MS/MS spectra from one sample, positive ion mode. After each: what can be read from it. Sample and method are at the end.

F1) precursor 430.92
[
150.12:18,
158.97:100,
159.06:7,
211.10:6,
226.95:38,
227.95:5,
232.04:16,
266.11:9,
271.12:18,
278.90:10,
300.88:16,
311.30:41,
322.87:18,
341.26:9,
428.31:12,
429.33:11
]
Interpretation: Reads as inorganic or metal-containing ion. A better scan would help confirm this. Eluted at 9.7 min.

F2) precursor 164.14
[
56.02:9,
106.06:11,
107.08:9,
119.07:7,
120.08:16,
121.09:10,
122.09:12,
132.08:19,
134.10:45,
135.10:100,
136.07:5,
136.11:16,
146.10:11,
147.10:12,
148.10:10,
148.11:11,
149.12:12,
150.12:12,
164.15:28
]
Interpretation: C11H18N+; most likely C11H17N as [M+H]+. No structure assigned. Eluted at 9.5 min.

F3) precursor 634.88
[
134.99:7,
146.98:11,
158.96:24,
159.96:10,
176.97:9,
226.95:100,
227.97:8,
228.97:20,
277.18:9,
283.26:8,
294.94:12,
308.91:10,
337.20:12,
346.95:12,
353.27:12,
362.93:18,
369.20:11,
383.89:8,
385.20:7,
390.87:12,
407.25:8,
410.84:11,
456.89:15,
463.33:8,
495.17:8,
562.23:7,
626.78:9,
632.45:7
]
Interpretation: Reads as inorganic or metal-containing ion. Eluted at 9.4 min.

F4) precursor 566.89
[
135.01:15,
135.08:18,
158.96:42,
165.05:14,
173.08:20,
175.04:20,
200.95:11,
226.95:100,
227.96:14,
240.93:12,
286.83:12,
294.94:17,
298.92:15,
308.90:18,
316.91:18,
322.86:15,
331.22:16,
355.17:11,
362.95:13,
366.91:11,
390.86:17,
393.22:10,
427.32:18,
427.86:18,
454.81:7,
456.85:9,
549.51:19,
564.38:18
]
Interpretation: Reads as inorganic or metal-containing ion. Eluted at 9.3 min.

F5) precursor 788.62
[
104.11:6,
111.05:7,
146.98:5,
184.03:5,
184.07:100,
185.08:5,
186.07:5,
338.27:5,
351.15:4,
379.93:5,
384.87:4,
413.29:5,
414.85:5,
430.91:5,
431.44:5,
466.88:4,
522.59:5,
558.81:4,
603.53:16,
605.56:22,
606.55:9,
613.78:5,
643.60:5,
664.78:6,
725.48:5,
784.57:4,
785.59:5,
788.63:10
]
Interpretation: Likely the lipid PC 36:1 (C44H86NO8P, [M+H]+). Eluted at 9.5 min.

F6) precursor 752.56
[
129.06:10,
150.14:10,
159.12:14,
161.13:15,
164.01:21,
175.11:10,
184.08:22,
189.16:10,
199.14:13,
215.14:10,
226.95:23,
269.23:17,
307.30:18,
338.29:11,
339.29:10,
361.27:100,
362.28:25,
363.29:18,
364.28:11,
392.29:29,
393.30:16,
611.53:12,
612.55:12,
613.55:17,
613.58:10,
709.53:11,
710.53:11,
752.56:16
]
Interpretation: C43H79NO7P+; most likely C43H78NO7P as [M+H]+. No structure assigned. Class: Glycerophospholipids. Eluted at 9.7 min.

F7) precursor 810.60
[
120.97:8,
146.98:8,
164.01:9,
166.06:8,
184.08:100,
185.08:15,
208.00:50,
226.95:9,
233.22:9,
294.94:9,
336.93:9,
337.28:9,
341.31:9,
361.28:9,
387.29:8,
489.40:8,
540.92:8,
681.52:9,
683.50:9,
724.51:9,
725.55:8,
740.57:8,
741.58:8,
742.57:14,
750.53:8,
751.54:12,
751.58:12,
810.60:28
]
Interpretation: Likely the lipid PC 38:4 (C46H84NO8P, [M+H]+). Eluted at 9.2 min.

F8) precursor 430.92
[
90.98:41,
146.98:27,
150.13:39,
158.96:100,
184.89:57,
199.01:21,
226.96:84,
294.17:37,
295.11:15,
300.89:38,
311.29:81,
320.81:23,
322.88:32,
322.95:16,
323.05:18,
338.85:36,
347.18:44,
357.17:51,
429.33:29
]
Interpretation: Reads as inorganic or metal-containing ion. A better scan would help confirm this. Eluted at 9.2 min.

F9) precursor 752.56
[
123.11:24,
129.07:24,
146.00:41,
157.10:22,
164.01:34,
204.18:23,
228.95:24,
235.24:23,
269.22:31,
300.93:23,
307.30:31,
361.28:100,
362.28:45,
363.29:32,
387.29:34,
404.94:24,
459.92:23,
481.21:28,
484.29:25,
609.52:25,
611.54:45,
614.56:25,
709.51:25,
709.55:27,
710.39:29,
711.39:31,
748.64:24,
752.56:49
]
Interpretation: Tentative composition C43H79NO7P+. Eluted at 9.9 min.

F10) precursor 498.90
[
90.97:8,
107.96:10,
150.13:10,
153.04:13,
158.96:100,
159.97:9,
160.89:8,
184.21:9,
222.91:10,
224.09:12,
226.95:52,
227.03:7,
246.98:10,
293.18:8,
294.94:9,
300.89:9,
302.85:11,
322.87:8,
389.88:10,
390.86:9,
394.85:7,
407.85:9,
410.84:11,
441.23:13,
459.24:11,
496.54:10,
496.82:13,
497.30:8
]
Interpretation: Reads as inorganic or metal-containing ion. Eluted at 9.8 min.

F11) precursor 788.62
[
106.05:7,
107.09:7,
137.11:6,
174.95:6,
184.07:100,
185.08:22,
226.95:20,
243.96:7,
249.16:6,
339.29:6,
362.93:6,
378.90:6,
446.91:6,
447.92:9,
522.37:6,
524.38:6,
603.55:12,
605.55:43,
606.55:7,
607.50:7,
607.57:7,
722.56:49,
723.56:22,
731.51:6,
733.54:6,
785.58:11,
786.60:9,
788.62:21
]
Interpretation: Tentative composition C44H87NO8P+. Eluted at 9.8 min.

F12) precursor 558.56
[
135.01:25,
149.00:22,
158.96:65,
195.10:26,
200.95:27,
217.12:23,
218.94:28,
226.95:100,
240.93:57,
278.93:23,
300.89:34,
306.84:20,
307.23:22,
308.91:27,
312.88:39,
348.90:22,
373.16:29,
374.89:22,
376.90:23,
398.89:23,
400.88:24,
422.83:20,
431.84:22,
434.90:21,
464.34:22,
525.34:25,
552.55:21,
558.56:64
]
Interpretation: Reads as inorganic or metal-containing ion. Eluted at 9.8 min.

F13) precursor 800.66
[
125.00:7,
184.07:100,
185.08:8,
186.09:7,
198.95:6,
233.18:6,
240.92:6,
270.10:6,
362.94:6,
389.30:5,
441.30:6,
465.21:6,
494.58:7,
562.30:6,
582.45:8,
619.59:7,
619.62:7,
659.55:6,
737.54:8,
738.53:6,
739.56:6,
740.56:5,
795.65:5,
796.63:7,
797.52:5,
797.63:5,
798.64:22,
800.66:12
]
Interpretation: Tentative composition C46H91NO7P+. A better scan would help confirm this. Eluted at 9.2 min.

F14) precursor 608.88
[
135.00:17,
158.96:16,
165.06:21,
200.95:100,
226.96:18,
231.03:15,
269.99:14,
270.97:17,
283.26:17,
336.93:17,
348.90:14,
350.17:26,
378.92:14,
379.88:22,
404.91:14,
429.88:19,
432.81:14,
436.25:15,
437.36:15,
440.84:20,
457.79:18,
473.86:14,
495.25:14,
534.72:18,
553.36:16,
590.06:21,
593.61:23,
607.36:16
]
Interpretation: Reads as inorganic or metal-containing ion. Eluted at 9.7 min.

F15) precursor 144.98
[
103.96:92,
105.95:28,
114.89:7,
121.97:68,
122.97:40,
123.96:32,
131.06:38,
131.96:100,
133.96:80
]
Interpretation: Reads as inorganic or metal-containing ion. Eluted at 9.8 min.

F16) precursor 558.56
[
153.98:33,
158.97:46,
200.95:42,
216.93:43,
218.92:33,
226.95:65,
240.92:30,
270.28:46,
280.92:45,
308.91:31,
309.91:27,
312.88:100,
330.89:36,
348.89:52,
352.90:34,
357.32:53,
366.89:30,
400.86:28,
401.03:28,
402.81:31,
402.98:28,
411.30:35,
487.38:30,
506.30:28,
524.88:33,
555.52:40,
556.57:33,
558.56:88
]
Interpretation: Reads as inorganic or metal-containing ion. Eluted at 9.8 min.

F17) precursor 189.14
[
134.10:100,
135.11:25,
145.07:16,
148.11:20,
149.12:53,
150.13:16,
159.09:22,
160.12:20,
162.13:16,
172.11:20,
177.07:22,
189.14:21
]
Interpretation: C12H17N2+; most likely C12H16N2 as [M+H]+. No structure assigned. Eluted at 9.7 min.

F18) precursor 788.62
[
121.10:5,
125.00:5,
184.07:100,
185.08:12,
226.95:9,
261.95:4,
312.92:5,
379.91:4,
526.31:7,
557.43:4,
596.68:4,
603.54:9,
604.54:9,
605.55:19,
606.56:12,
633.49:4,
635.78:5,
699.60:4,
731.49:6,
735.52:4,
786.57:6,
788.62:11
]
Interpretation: C44H87NO8P+; most likely C44H86NO8P as [M+H]+. No structure assigned. Class: Glycerophospholipids. Eluted at 9.4 min.

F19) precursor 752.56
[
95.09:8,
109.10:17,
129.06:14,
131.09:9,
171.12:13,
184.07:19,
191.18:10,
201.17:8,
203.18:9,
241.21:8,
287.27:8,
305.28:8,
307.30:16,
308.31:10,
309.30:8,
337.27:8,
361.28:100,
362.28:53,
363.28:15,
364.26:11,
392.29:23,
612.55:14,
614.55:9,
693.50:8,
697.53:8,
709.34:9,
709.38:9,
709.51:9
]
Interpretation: C43H79NO7P+; most likely C43H78NO7P as [M+H]+. No structure assigned. Class: Glycerophospholipids. Eluted at 9.5 min.

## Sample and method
Sample origin: Homo sapiens
MS platform: maXis
Material: sputum
Method: maXis qTOF, positive mode
Clinical group: cystic fibrosis
Extract: ethyl acetate then methanol
Title: 4y longitudinal
Repository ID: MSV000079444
